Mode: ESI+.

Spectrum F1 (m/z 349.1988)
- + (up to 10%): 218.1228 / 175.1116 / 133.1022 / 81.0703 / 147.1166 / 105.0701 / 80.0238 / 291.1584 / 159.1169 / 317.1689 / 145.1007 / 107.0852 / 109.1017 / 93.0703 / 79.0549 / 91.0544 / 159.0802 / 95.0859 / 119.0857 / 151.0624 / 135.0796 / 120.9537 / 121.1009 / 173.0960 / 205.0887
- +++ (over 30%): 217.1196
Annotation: Formula: undetermined. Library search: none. RT 4.2 min.

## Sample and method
Organism or sample type: Euphorbiaceae
Acquired on: Q-Exactive Plus
Preparation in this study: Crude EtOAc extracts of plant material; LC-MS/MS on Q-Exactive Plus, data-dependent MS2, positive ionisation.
Setting: New Caledonia
Extract: ethyl acetate
Material: plant crude extract
Method: Q-Exactive Plus, ddMS2, positive mode
Project: New Caledonian Euphorbiaceae part2
